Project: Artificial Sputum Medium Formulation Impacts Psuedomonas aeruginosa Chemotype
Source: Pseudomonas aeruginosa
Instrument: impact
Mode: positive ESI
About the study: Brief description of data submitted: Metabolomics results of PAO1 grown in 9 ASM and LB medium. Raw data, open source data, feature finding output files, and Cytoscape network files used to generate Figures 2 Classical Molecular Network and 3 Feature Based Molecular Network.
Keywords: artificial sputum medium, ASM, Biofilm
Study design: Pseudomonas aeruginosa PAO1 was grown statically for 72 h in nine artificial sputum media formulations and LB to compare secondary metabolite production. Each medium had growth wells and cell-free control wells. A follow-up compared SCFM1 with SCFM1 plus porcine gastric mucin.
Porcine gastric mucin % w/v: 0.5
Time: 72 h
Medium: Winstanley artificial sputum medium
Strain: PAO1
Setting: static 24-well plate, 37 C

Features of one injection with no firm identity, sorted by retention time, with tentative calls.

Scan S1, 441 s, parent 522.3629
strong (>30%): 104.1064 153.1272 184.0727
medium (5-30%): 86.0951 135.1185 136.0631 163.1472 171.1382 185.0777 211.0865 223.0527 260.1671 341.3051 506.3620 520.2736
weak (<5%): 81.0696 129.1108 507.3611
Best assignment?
Fragments with one fitting formula: 171.1382 C10H19O2+, 153.1272 C10H17O+, 104.1064 C5H14NO+. Commonly read as 104.1064 (choline), though other structures fit.

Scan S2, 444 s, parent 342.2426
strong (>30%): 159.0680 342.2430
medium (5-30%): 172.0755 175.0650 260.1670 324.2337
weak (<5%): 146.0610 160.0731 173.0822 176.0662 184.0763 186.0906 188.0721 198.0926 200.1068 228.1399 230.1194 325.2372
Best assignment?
The ion is C22H32NO2+. A better scan would help confirm this.
Peaks:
159.0680 C10H9NO+•
172.0755 C11H10NO+ loss of C11H22O
184.0763 C12H10NO+ loss of C10H22O
186.0906 C12H12NO+ loss of C10H20O
200.1068 C13H14NO+ loss of C9H18O
342.2430 precursor

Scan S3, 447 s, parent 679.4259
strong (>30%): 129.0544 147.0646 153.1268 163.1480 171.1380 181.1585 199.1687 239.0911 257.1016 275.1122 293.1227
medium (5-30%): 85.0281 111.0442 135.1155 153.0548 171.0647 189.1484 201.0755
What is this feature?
[M+H]+ of C34H62O13; a weak lead is CCCCCCCCCC(CC(=O)OC(CCCCCCC)CC(=O)O)OC1OC(C)C(O)C(O)C1OC1OC(C)C(O)C(O)C1O or something close to it.
Candidates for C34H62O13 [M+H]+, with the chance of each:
CCCCCCCCCC(CC(=O)OC(CCCCCCC)CC(=O)O)OC1OC(C)C(O)C(O)C1OC1OC(C)C(O)C(O)C1O (18%)
CCCCCCCCCC(CC(=O)O)OC(=O)CC(CCCCCCC)OC1OC(C)C(O)C(O)C1OC1OC(C)C(O)C(O)C1O (14%)
not listed (68%)
Peaks:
85.0281 C4H5O2+
111.0442 C6H7O2+
129.0544 C6H9O3+
147.0646 C6H11O4+
153.0548 C8H9O3+
153.1268 C10H17O+
163.1480 C12H19+
171.0647 C8H11O4+
171.1380 C10H19O2+
181.1585 C12H21O+
189.1484 C10H21O3+
199.1687 C12H23O2+
201.0755 C9H13O5+
239.0911 C12H15O5+
257.1016 C12H17O6+
275.1122 C12H19O7+
293.1227 C12H21O8+

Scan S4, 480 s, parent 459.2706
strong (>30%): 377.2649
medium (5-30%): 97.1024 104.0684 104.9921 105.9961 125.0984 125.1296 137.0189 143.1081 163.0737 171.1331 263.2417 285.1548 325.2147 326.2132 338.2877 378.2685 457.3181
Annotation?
Tentative composition C25H40NaO6+. A better scan would help confirm this.
Peaks:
163.0737 C8H12NaO2+
377.2649 C21H38NaO4+ loss of C4H2O2

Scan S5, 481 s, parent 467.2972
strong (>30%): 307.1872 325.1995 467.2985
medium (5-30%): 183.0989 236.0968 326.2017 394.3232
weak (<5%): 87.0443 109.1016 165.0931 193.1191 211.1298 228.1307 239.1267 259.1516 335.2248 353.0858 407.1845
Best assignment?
Tentative composition C24H44NaO7+.
Peaks:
87.0443 C4H7O2+
109.1016 C8H13+
183.0989 C8H16NaO3+
193.1191 C10H18NaO2+
211.1298 C10H20NaO3+
239.1267 C13H19O4+
259.1516 C11H24NaO5+
307.1872 C16H28NaO4+ loss of C8H16O3
467.2985 precursor

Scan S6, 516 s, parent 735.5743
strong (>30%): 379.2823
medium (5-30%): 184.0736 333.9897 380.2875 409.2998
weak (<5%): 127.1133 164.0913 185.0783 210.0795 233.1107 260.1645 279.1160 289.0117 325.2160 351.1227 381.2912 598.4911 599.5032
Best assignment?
Tentative composition C42H80NaO8+.
Peaks:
184.0736 C9H12O4+•
379.2823 C21H40NaO4+

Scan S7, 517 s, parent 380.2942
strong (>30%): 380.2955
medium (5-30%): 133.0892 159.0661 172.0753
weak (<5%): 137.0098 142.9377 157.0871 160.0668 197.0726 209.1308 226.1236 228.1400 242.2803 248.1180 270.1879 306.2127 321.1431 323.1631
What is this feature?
Tentative composition C26H38NO+. A better scan would help confirm this.

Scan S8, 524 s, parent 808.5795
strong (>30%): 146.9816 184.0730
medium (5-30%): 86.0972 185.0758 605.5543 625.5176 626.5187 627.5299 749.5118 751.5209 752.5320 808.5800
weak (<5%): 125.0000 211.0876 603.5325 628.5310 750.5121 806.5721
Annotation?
A weak lead: PC 38:6, C46H80NO8P, [M+H]+. What was isolated is the M+2 isotope of that ion.
